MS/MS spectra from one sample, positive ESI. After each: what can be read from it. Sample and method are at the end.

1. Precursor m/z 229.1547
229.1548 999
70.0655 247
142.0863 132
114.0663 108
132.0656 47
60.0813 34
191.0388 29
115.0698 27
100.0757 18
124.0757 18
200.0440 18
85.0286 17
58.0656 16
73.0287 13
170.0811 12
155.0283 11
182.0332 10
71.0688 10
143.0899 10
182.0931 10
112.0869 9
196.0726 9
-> C11H21N2O3+; most likely C11H20N2O3 as [M+H]+. No structure assigned. Confidence 0.81. Elutes at 0.3 min.
Annotated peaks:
- 58.0656 C3H8N+ (loss of C8H13NO3)
- 60.0813 C3H10N+ (loss of C8H11NO3)
- 70.0655 C4H8N+ (loss of C7H13NO3)
- 73.0287 C3H5O2+ (loss of C8H16N2O)
- 85.0286 C4H5O2+ (loss of C7H16N2O)
- 100.0757 C5H10NO+ (loss of C6H11NO2)
- 124.0757 C7H10NO+ (loss of C4H11NO2)
- 132.0656 C5H10NO3+ (loss of C6H11N)
- 142.0863 C7H12NO2+ (loss of C4H9NO)
- 170.0811 C8H12NO3+ (loss of C3H9N)
- 229.1548 C11H21N2O3+ precursor

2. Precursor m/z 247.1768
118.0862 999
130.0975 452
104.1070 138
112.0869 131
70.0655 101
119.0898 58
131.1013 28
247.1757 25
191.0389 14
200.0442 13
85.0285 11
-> Ranked ion formulas (unconfirmed): C10H23N4O3+ (82% of fragment height). The first would be C10H22N4O3 as [M+H]+. Under C10H23N4O3+: fragments: 130.0975 C5H12N3O+, 118.0862 C5H12NO2+, 112.0869 C5H10N3+, 104.1070 C5H14NO+, 70.0655 C4H8N+. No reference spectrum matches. Elutes at 0.3 min.

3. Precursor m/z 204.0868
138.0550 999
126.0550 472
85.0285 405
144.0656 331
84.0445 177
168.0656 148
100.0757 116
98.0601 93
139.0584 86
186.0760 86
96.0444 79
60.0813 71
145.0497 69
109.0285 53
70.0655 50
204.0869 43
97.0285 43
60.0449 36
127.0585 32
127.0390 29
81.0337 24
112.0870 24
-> Tentatively N-acetylglucosamine, CC(=O)NC1C(O)OC(CO)C(O)C1O (C8H15NO6, [M+H-H2O]+). Confidence 0.56. Elutes at 0.3 min.
Chance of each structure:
- N-acetylglucosamine, CC(=O)NC1C(O)OC(CO)C(O)C1O as [M+H-H2O]+: 56%
- N-Acetyl-glucopyranosylamine, CC(=O)NC1OC(CO)C(O)C(O)C1O as [M+H-H2O]+: 9%
- CC1=NC2C(O1)OC(CO)C(O)C2O as [M+H]+: 3%
- none of these: 32%
Annotated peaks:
- 60.0813 C3H10N+ (loss of C5H4O5)
- 70.0655 C4H8N+ (loss of C4H6O5)
- 84.0445 C4H6NO+ (loss of C4H8O4)
- 85.0285 C4H5O2+ (loss of C4H9NO3)
- 96.0444 C5H6NO+ (loss of C3H8O4)
- 97.0285 C5H5O2+ (loss of C3H9NO3)
- 98.0601 C5H8NO+ (loss of C3H6O4)
- 100.0757 C5H10NO+ (loss of C3H4O4)
- 109.0285 C6H5O2+ (loss of C2H9NO3)
- 126.0550 C6H8NO2+ (loss of C2H6O3)
- 138.0550 C7H8NO2+ (loss of CH6O3)
- 144.0656 C6H10NO3+ (loss of C2H4O2)
- 145.0497 C6H9O4+ (loss of C2H5NO)
- 168.0656 C8H10NO3+ (loss of 2 H2O)
- 186.0760 C8H12NO4+ (loss of H2O)
- 204.0869 C8H14NO5+ precursor

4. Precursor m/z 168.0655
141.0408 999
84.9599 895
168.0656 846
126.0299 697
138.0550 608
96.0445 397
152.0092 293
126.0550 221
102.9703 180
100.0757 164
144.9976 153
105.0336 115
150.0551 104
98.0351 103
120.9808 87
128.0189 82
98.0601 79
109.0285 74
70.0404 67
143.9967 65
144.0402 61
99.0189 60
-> Ion formula probably C8H10NO3+. May be an in-source fragment. Elutes at 0.3 min.

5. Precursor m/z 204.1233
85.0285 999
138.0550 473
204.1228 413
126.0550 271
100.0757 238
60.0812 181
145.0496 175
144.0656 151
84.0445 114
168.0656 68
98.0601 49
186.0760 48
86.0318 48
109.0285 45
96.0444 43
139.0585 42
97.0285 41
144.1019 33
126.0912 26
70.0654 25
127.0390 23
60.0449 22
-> [M]+ of C9H18NO4; a weak lead is Acetylcarnitine, CC(=O)OC(CC(=O)O)C[N+](C)(C)C or something close to it. Confidence 0.57. Elutes at 0.4 min.
Chance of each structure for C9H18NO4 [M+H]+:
- Acetylcarnitine, CC(=O)OC(CC(=O)O)C[N+](C)(C)C: 30%
- none of these: 70%
Annotated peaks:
- 60.0812 C3H10N+ (loss of C6H8O4)
- 84.0445 C4H6NO+ (loss of C5H12O3)
- 85.0285 C4H5O2+ (loss of C5H13NO2)
- 96.0444 C5H6NO+ (loss of C4H12O3)
- 97.0285 C5H5O2+ (loss of C4H13NO2)
- 98.0601 C5H8NO+ (loss of C4H10O3)
- 100.0757 C5H10NO+ (loss of C4H8O3)
- 109.0285 C6H5O2+ (loss of C3H13NO2)
- 126.0550 C6H8NO2+ (loss of C3H10O2)
- 138.0550 C7H8NO2+ (loss of C2H10O2)
- 144.0656 C6H10NO3+ (loss of C3H8O)
- 145.0496 C6H9O4+ (loss of C3H9N)
- 204.1228 C9H18NO4+ precursor

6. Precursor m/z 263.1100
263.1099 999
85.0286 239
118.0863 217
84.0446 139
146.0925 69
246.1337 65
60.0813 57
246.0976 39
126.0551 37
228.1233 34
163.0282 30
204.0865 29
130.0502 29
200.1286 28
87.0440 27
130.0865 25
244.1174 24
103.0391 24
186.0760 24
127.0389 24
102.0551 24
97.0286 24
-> Small ions: 130.0865 C6H12NO2+, 130.0502 C5H8NO3+, 118.0863 C5H12NO2+, 102.0551 C4H8NO2+, 97.0286 C5H5O2+, 87.0440 C4H7O2+, 85.0286 C4H5O2+, 84.0446 C4H6NO+, 60.0813 C3H10N+. Commonly read as 85.0286 (the acylcarnitine marker), 84.0446 (glutamate or glutamine fragment), though other structures fit. No formula scored well. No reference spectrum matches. Elutes at 0.4 min.

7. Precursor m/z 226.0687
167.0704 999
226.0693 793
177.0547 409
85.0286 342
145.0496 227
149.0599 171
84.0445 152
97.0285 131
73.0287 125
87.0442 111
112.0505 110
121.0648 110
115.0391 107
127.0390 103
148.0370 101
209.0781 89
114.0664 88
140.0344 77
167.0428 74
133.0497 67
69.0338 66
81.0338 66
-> Ion formula probably C8H13NNaO5+. A better scan would help confirm this. Confidence 0.78. Elutes at 0.4 min.
Annotated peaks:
- 69.0338 C4H5O+ (loss of C4H8NNaO4)
- 73.0287 C3H5O2+ (loss of C5H8NNaO3)
- 81.0338 C5H5O+ (loss of C3H8NNaO4)
- 84.0445 C4H6NO+ (loss of C4H7NaO4)
- 85.0286 C4H5O2+ (loss of C4H8NNaO3)
- 87.0442 C4H7O2+ (loss of C4H6NNaO3)
- 97.0285 C5H5O2+ (loss of C3H8NNaO3)
- 115.0391 C5H7O3+ (loss of C3H6NNaO2)
- 121.0648 C8H9O+ (loss of H4NNaO4)
- 127.0390 C6H7O3+ (loss of C2H6NNaO2)
- 133.0497 C5H9O4+ (loss of C3H4NNaO)
- 140.0344 C6H6NO3+ (loss of C2H7NaO2)
- 145.0496 C6H9O4+ (loss of C2H4NNaO)
- 148.0370 C6H7NNaO2+ (loss of C2H6O3)
- 226.0693 C8H13NNaO5+ precursor

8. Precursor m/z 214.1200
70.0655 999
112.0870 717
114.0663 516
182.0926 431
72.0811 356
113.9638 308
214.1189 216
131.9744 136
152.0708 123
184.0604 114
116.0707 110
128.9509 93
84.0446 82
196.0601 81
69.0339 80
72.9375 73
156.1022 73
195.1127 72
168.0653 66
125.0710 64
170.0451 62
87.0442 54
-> C9H16N3O3+; most likely C9H15N3O3 as [M+H]+. No structure assigned. Confidence 0.79. Elutes at 0.4 min.
Annotated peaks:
- 69.0339 C4H5O+ (loss of C5H11N3O2)
- 70.0655 C4H8N+ (loss of C5H8N2O3)
- 72.0811 C4H10N+ (loss of C5H6N2O3)
- 84.0446 C4H6NO+ (loss of C5H10N2O2)
- 87.0442 C4H7O2+ (loss of C5H9N3O)
- 112.0870 C5H10N3+ (loss of C4H6O3)
- 114.0663 C4H8N3O+ (loss of C5H8O2)
- 125.0710 C6H9N2O+ (loss of C3H7NO2)
- 152.0708 C8H10NO2+ (loss of CH6N2O)
- 156.1022 C8H14NO2+ (loss of CH2N2O)
- 168.0653 C8H10NO3+ (loss of CH6N2)
- 182.0926 C8H12N3O2+ (loss of CH4O)
- 214.1189 C9H16N3O3+ precursor

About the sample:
Organism: Homo sapiens
Acquired on: Q Exactive
Sample metadata: method: C18 reverse phase, positive ESI, Q Exactive; material: feces; time: day 0; extract: ethanol-water (9:1)
